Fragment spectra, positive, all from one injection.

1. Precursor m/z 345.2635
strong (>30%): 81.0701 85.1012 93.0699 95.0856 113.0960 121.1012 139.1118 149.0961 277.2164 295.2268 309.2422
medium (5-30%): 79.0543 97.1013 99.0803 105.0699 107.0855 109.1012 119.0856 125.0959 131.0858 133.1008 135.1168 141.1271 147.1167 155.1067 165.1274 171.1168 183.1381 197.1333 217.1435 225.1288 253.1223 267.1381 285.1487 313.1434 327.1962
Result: Tentatively the lipid FA 18:1;O3 methyl ester (C19H36O5, [M+H]+). RT 9.6 min.
Assigned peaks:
79.0543 C6H7+
81.0701 C6H9+
85.1012 C6H13+
93.0699 C7H9+
95.0856 C7H11+
97.1013 C7H13+
99.0803 C6H11O+
105.0699 C8H9+
107.0855 C8H11+
109.1012 C8H13+
113.0960 C7H13O+
119.0856 C9H11+
121.1012 C9H13+
125.0959 C8H13O+
131.0858 C10H11+
133.1008 C10H13+
135.1168 C10H15+
139.1118 C9H15O+
141.1271 C9H17O+
147.1167 C11H15+ loss of C8H22O5
149.0961 C10H13O+ loss of C9H24O4
155.1067 C9H15O2+ loss of C10H22O3
165.1274 C11H17O+ loss of C8H20O4
171.1168 C13H15+ loss of C6H22O5
183.1381 C11H19O2+ loss of C8H18O3
217.1435 C11H21O4+ loss of C8H16O
277.2164 C18H29O2+ loss of CH8O3
295.2268 C18H31O3+ loss of CH6O2
309.2422 C19H33O3+ loss of 2 H2O

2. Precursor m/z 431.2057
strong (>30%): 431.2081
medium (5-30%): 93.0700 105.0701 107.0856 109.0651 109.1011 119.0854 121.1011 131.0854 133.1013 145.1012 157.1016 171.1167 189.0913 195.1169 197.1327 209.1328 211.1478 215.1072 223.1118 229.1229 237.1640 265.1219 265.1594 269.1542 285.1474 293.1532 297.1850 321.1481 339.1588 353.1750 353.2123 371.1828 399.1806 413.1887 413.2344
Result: Ion formula probably C24H31O7+. RT 9.6 min.
Assigned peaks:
93.0700 C7H9+
105.0701 C8H9+
107.0856 C8H11+
109.0651 C7H9O+
109.1011 C8H13+
119.0854 C9H11+
121.1011 C9H13+
131.0854 C10H11+
133.1013 C10H13+
145.1012 C11H13+
157.1016 C12H13+
171.1167 C13H15+
189.0913 C12H13O2+
195.1169 C15H15+
197.1327 C15H17+
209.1328 C16H17+
211.1478 C16H19+
215.1072 C14H15O2+
223.1118 C16H15O+
229.1229 C15H17O2+
237.1640 C18H21+ loss of C6H10O7
265.1219 C18H17O2+ loss of C6H14O5
265.1594 C19H21O+ loss of C5H10O6
269.1542 C18H21O2+ loss of C6H10O5
293.1532 C20H21O2+ loss of C4H10O5
297.1850 C20H25O2+ loss of C4H6O5
321.1481 C21H21O3+ loss of C3H10O4
339.1588 C21H23O4+ loss of C3H8O3
353.1750 C22H25O4+ loss of C2H6O3
399.1806 C23H27O6+ loss of CH4O
431.2081 C24H31O7+ (precursor)

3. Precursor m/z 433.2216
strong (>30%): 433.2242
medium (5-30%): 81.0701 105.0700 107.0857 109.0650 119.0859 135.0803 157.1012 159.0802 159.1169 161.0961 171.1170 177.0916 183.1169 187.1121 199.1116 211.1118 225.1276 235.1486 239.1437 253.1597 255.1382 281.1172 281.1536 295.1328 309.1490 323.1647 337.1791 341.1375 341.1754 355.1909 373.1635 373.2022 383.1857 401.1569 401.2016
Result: Ion formula probably C24H33O7+. RT 9.5 min.
Assigned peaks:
81.0701 C6H9+
105.0700 C8H9+
107.0857 C8H11+
109.0650 C7H9O+
119.0859 C9H11+
135.0803 C9H11O+
157.1012 C12H13+
159.0802 C11H11O+
159.1169 C12H15+
161.0961 C11H13O+
171.1170 C13H15+
177.0916 C11H13O2+
183.1169 C14H15+
187.1121 C13H15O+
199.1116 C14H15O+
211.1118 C15H15O+
225.1276 C16H17O+
235.1486 C18H19+ loss of C6H14O7
239.1437 C17H19O+ loss of C7H14O6
253.1597 C18H21O+ loss of C6H12O6
255.1382 C17H19O2+ loss of C7H14O5
281.1536 C19H21O2+ loss of C5H12O5
323.1647 C21H23O3+ loss of C3H10O4
337.1791 C22H25O3+ loss of C2H8O4
341.1754 C21H25O4+ loss of C3H8O3
355.1909 C22H27O4+ loss of C2H6O3
373.1635 C21H25O6+ loss of C3H8O
373.2022 C22H29O5+ loss of C2H4O2
383.1857 C23H27O5+ loss of CH6O2
433.2242 C24H33O7+ (precursor)

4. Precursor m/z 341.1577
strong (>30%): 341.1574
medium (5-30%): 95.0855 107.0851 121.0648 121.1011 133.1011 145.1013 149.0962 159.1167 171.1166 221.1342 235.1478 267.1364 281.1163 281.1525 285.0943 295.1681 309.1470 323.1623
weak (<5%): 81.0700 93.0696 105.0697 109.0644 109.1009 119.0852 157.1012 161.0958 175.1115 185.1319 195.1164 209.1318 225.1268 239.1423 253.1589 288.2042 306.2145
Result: Ion formula probably C15H26NaO7+. This ion alone may not settle the call. RT 9.8 min.
Assigned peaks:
81.0700 C6H9+
93.0696 C7H9+
95.0855 C7H11+
105.0697 C8H9+
107.0851 C8H11+
109.0644 C7H9O+
109.1009 C8H13+
119.0852 C9H11+
121.0648 C8H9O+
121.1011 C9H13+
133.1011 C10H13+
145.1013 C11H13+ loss of C4H13NaO7
149.0962 C10H13O+ loss of C5H13NaO6
157.1012 C12H13+ loss of C3H13NaO7
159.1167 C12H15+ loss of C3H11NaO7
161.0958 C11H13O+ loss of C4H13NaO6
171.1166 C13H15+ loss of C2H11NaO7
175.1115 C12H15O+ loss of C3H11NaO6
185.1319 C14H17+ loss of CH9NaO7
285.0943 C11H18NaO7+ loss of C4H8
341.1574 C15H26NaO7+ (precursor)

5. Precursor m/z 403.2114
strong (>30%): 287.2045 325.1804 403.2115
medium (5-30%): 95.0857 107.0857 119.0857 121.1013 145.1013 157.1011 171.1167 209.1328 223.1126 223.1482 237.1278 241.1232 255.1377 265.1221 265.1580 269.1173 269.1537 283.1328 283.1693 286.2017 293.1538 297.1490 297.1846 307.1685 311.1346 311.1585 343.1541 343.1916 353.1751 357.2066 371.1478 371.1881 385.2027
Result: Ion formula C23H31O6+; adduct and structure open. RT 9.5 min.
Assigned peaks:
95.0857 C7H11+
107.0857 C8H11+
119.0857 C9H11+
121.1013 C9H13+
145.1013 C11H13+
157.1011 C12H13+
171.1167 C13H15+
209.1328 C16H17+ loss of C7H14O6
223.1126 C16H15O+ loss of C7H16O5
223.1482 C17H19+ loss of C6H12O6
237.1278 C17H17O+ loss of C6H14O5
241.1232 C16H17O2+ loss of C7H14O4
255.1377 C17H19O2+ loss of C6H12O4
265.1580 C19H21O+ loss of C4H10O5
269.1173 C17H17O3+ loss of C6H14O3
269.1537 C18H21O2+ loss of C5H10O4
283.1328 C18H19O3+ loss of C5H12O3
283.1693 C19H23O2+ loss of C4H8O4
293.1538 C20H21O2+ loss of C3H10O4
297.1490 C19H21O3+ loss of C4H10O3
297.1846 C20H25O2+ loss of C3H6O4
307.1685 C21H23O2+ loss of C2H8O4
325.1804 C21H25O3+ loss of C2H6O3
343.1541 C20H23O5+ loss of C3H8O
353.1751 C22H25O4+ loss of CH6O2
357.2066 C22H29O4+ loss of CH2O2
403.2115 C23H31O6+ (precursor)

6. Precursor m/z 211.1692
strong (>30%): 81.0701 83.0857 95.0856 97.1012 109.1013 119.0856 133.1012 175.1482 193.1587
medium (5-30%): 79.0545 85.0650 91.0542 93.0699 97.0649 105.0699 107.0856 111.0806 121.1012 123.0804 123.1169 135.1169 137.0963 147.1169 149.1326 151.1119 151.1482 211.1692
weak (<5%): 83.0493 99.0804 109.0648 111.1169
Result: Likely the lipid FA 13:1;O (C13H24O3, [M+H-H2O]+). RT 9.4 min.
Assigned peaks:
79.0545 C6H7+ loss of C7H16O2
81.0701 C6H9+ loss of C7H14O2
83.0493 C5H7O+ loss of C8H16O
83.0857 C6H11+ loss of C7H12O2
85.0650 C5H9O+ loss of C8H14O
91.0542 C7H7+ loss of C6H16O2
93.0699 C7H9+ loss of C6H14O2
95.0856 C7H11+ loss of C6H12O2
97.0649 C6H9O+ loss of C7H14O
97.1012 C7H13+ loss of C6H10O2
99.0804 C6H11O+ loss of C7H12O
105.0699 C8H9+ loss of C5H14O2
107.0856 C8H11+ loss of C5H12O2
109.0648 C7H9O+ loss of C6H14O
109.1013 C8H13+ loss of C5H10O2
111.0806 C7H11O+ loss of C6H12O
111.1169 C8H15+ loss of C5H8O2
121.1012 C9H13+ loss of C4H10O2
123.0804 C8H11O+ loss of C5H12O
123.1169 C9H15+ loss of C4H8O2
133.1012 C10H13+ loss of C3H10O2
135.1169 C10H15+ loss of C3H8O2
137.0963 C9H13O+ loss of C4H10O
147.1169 C11H15+ loss of C2H8O2
149.1326 C11H17+ loss of C2H6O2
151.1119 C10H15O+ loss of C3H8O
151.1482 C11H19+ loss of C2H4O2
175.1482 C13H19+ loss of 2 H2O
193.1587 C13H21O+ loss of H2O
211.1692 C13H23O2+ (precursor)

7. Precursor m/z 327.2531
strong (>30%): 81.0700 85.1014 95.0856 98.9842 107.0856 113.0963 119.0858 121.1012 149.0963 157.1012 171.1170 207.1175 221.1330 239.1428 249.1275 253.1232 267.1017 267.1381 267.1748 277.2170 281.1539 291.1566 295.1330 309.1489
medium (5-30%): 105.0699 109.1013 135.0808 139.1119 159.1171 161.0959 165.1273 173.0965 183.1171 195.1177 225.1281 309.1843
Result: Ion C19H35O4+, likely [M+H]+ of C19H34O4; structure open. RT 9.7 min.
Assigned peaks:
81.0700 C6H9+
85.1014 C6H13+
95.0856 C7H11+
105.0699 C8H9+
107.0856 C8H11+
109.1013 C8H13+
113.0963 C7H13O+
119.0858 C9H11+
121.1012 C9H13+
135.0808 C9H11O+ loss of C10H24O3
139.1119 C9H15O+ loss of C10H20O3
149.0963 C10H13O+ loss of C9H22O3
157.1012 C12H13+ loss of C7H22O4
159.1171 C12H15+ loss of C7H20O4
161.0959 C11H13O+ loss of C8H22O3
165.1273 C11H17O+ loss of C8H18O3
171.1170 C13H15+ loss of C6H20O4
173.0965 C12H13O+ loss of C7H22O3
277.2170 C18H29O2+ loss of CH6O2

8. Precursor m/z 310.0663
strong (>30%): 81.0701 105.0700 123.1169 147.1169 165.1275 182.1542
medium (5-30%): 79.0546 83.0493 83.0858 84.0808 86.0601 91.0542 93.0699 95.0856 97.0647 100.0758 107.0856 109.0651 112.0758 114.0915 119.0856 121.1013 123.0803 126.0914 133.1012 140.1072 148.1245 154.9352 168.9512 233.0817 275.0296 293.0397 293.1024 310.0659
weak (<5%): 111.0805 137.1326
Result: Ranked ion formulas (unconfirmed): C15H17ClNO2S+, score 0.71. Top candidate: [M+H]+ of C15H16ClNO2S. Assuming C15H17ClNO2S+: fragments: 293.0397 C15H14ClO2S+, 275.0296 C15H12ClOS+, 147.1169 C11H15+, 140.1072 C8H14NO+, 133.1012 C10H13+, 126.0914 C7H12NO+, 123.1169 C9H15+, 123.0803 C8H11O+, 121.1013 C9H13+, 119.0856 C9H11+, 114.0915 C6H12NO+, 112.0758 C6H10NO+, 111.0805 C7H11O+, 109.0651 C7H9O+, 107.0856 C8H11+, 105.0700 C8H9+, 100.0758 C5H10NO+, 97.0647 C6H9O+, 95.0856 C7H11+, 93.0699 C7H9+, 91.0542 C7H7+, 86.0601 C4H8NO+, 84.0808 C5H10N+, 83.0858 C6H11+, 83.0493 C5H7O+, 81.0701 C6H9+, 79.0546 C6H7+. RT 9.8 min.

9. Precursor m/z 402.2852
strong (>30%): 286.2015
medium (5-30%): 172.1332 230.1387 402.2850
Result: Tentatively butyl 3-[bis(3-butoxy-3-oxopropyl)amino]propanoate, CCCCOC(=O)CCN(CCC(=O)OCCCC)CCC(=O)OCCCC (C21H39NO6, [M+H]+). RT 9.5 min.
Chance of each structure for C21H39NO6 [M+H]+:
butyl 3-[bis(3-butoxy-3-oxopropyl)amino]propanoate, CCCCOC(=O)CCN(CCC(=O)OCCCC)CCC(=O)OCCCC 54%
CC(C)COC(=O)CCN(CCC(=O)OCC(C)C)CCC(=O)OCC(C)C 9%
something else 37%
Assigned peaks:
172.1332 C9H18NO2+
230.1387 C11H20NO4+ loss of C10H20O2
286.2015 C15H28NO4+ loss of C6H12O2
402.2850 C21H40NO6+ (precursor)

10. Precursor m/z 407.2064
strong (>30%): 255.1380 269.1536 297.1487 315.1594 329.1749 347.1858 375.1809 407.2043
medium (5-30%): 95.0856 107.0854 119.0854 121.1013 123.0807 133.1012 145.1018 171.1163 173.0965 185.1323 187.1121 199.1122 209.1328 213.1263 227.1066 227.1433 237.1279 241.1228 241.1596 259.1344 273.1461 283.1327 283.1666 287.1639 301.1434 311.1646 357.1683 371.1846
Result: Ion C22H31O7+, likely [M+H]+ of C22H30O7; structure open. RT 9.6 min.
Assigned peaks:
95.0856 C7H11+
107.0854 C8H11+
119.0854 C9H11+
121.1013 C9H13+
123.0807 C8H11O+
133.1012 C10H13+
145.1018 C11H13+
171.1163 C13H15+
173.0965 C12H13O+
185.1323 C14H17+
187.1121 C13H15O+
199.1122 C14H15O+
209.1328 C16H17+ loss of C6H14O7
227.1066 C15H15O2+ loss of C7H16O5
227.1433 C16H19O+ loss of C6H12O6
241.1228 C16H17O2+ loss of C6H14O5
241.1596 C17H21O+ loss of C5H10O6
255.1380 C17H19O2+ loss of C5H12O5
269.1536 C18H21O2+ loss of C4H10O5
287.1639 C18H23O3+ loss of C4H8O4
297.1487 C19H21O3+ loss of C3H10O4
301.1434 C18H21O4+ loss of C4H10O3
311.1646 C20H23O3+ loss of C2H8O4
315.1594 C19H23O4+ loss of C3H8O3
329.1749 C20H25O4+ loss of C2H6O3
347.1858 C20H27O5+ loss of C2H4O2
371.1846 C22H27O5+ loss of 2 H2O
375.1809 C21H27O6+ loss of CH4O
407.2043 C22H31O7+ (precursor)

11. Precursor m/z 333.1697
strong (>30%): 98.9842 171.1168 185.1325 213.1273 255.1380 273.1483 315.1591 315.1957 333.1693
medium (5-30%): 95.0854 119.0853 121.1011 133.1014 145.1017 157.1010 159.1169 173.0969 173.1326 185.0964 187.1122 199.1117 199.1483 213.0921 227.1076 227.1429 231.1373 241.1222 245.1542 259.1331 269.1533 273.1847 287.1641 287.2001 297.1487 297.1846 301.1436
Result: Ion formula C19H25O5+; adduct and structure open. RT 9.3 min.
Assigned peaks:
95.0854 C7H11+
119.0853 C9H11+
121.1011 C9H13+
133.1014 C10H13+
145.1017 C11H13+ loss of C8H12O5
157.1010 C12H13+ loss of C7H12O5
159.1169 C12H15+ loss of C7H10O5
171.1168 C13H15+ loss of C6H10O5
173.0969 C12H13O+ loss of C7H12O4
173.1326 C13H17+ loss of C6H8O5
185.0964 C13H13O+ loss of C6H12O4
185.1325 C14H17+ loss of C5H8O5
187.1122 C13H15O+ loss of C6H10O4
199.1117 C14H15O+ loss of C5H10O4
199.1483 C15H19+ loss of C4H6O5
213.1273 C15H17O+ loss of C4H8O4
227.1076 C15H15O2+ loss of C4H10O3
227.1429 C16H19O+ loss of C3H6O4
231.1373 C15H19O2+ loss of C4H6O3
241.1222 C16H17O2+ loss of C3H8O3
245.1542 C16H21O2+ loss of C3H4O3
255.1380 C17H19O2+ loss of C2H6O3
259.1331 C16H19O3+ loss of C3H6O2
269.1533 C18H21O2+ loss of CH2O2 + H2O
273.1483 C17H21O3+ loss of C2H4O2
287.1641 C18H23O3+ loss of CH2O2
297.1487 C19H21O3+ loss of 2 H2O
301.1436 C18H21O4+ loss of CH4O
315.1591 C19H23O4+ loss of H2O
333.1693 C19H25O5+ (precursor)

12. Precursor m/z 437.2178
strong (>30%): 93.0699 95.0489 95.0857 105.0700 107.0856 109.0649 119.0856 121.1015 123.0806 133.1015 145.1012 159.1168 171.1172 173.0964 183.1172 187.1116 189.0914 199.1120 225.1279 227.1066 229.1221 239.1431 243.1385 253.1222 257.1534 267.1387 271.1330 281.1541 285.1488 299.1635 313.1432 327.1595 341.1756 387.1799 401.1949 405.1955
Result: Ion C23H33O8+, likely [M+H]+ of C23H32O8; structure open. RT 9.6 min.
Assigned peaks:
93.0699 C7H9+
95.0489 C6H7O+
95.0857 C7H11+
105.0700 C8H9+
107.0856 C8H11+
109.0649 C7H9O+
119.0856 C9H11+
121.1015 C9H13+
123.0806 C8H11O+
133.1015 C10H13+
145.1012 C11H13+
159.1168 C12H15+
171.1172 C13H15+
173.0964 C12H13O+
183.1172 C14H15+
187.1116 C13H15O+
189.0914 C12H13O2+
199.1120 C14H15O+
225.1279 C16H17O+
227.1066 C15H15O2+
229.1221 C15H17O2+
239.1431 C17H19O+ loss of C6H14O7
243.1385 C16H19O2+ loss of C7H14O6
257.1534 C17H21O2+ loss of C6H12O6
271.1330 C17H19O3+ loss of C6H14O5
285.1488 C18H21O3+ loss of C5H12O5
299.1635 C19H23O3+ loss of C4H10O5
327.1595 C20H23O4+ loss of C3H10O4
341.1756 C21H25O4+ loss of C2H8O4
387.1799 C22H27O6+ loss of CH6O2
401.1949 C23H29O6+ loss of 2 H2O

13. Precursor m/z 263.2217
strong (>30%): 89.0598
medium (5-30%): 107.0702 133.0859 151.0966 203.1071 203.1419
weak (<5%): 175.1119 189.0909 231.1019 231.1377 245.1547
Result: [M+H]+ of C14H30O4; a weak lead is 2-[2-(2-octoxyethoxy)ethoxy]ethanol, CCCCCCCCOCCOCCOCCO or something close to it. Likely class: Organooxygen compounds. RT 9.6 min.
Chance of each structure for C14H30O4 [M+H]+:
2-[2-(2-octoxyethoxy)ethoxy]ethanol, CCCCCCCCOCCOCCOCCO 20%
something else 80%
Assigned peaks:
107.0702 C4H11O3+ loss of C10H20O
151.0966 C6H15O4+ loss of C8H16

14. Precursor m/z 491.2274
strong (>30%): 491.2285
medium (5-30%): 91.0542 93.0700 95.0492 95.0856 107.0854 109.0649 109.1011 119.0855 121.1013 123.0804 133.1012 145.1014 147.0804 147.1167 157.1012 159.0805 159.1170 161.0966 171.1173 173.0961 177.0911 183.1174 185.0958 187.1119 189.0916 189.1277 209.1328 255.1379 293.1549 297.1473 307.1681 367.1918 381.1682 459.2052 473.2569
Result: Ion formula probably C26H35O9+. RT 9.5 min.
Chance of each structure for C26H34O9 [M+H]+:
4-Ketoretinoic acid glucuronide, CC(C=CC1=C(C)C(=O)CCC1(C)C)=CC=CC(C)=CC(=O)OC1OC(C(=O)O)C(O)C(O)C1O 13%
something else 87%
Assigned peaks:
91.0542 C7H7+
93.0700 C7H9+
95.0492 C6H7O+
95.0856 C7H11+
107.0854 C8H11+
109.0649 C7H9O+
109.1011 C8H13+
119.0855 C9H11+
121.1013 C9H13+
123.0804 C8H11O+
133.1012 C10H13+
145.1014 C11H13+
147.0804 C10H11O+
147.1167 C11H15+
157.1012 C12H13+
159.0805 C11H11O+
159.1170 C12H15+
161.0966 C11H13O+
171.1173 C13H15+
173.0961 C12H13O+
177.0911 C11H13O2+
183.1174 C14H15+
185.0958 C13H13O+
187.1119 C13H15O+
189.0916 C12H13O2+
189.1277 C13H17O+
209.1328 C16H17+
255.1379 C17H19O2+
491.2285 C26H35O9+ (precursor)

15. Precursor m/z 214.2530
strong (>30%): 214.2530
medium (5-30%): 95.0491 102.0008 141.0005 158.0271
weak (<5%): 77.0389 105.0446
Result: Ion formula probably C14H32N+. RT 9.4 min.

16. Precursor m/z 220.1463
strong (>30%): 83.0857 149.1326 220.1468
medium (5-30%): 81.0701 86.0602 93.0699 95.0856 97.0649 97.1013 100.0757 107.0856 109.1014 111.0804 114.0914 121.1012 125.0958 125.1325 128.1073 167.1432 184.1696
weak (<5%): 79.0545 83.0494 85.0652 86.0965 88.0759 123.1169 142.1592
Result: Ion formula probably C11H23ClNO+. RT 9.4 min.
Assigned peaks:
79.0545 C6H7+ loss of C5H16ClNO
81.0701 C6H9+ loss of C5H14ClNO
83.0494 C5H7O+ loss of C6H16ClN
83.0857 C6H11+ loss of C5H12ClNO
85.0652 C5H9O+ loss of C6H14ClN
86.0602 C4H8NO+ loss of C7H15Cl
86.0965 C5H12N+ loss of C6H11ClO
88.0759 C4H10NO+ loss of C7H13Cl
93.0699 C7H9+ loss of C4H14ClNO
95.0856 C7H11+ loss of C4H12ClNO
97.0649 C6H9O+ loss of C5H14ClN
97.1013 C7H13+ loss of C4H10ClNO
100.0757 C5H10NO+ loss of C6H13Cl
107.0856 C8H11+ loss of C3H12ClNO
109.1014 C8H13+ loss of C3H10ClNO
111.0804 C7H11O+ loss of C4H12ClN
114.0914 C6H12NO+ loss of C5H11Cl
123.1169 C9H15+ loss of C2H8ClNO
125.1325 C9H17+ loss of C2H6ClNO
128.1073 C7H14NO+ loss of C4H9Cl
142.1592 C9H20N+ loss of C2H3ClO
184.1696 C11H22NO+ loss of HCl
220.1468 C11H23ClNO+ (precursor)

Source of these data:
Source given for the study: environmental samples
Acquired on: Q Exactive
Method: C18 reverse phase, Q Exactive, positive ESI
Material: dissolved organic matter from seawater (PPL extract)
Extract: solid phase extraction (PPL), methanol
Title: Lab ETNP 2017 and 2018
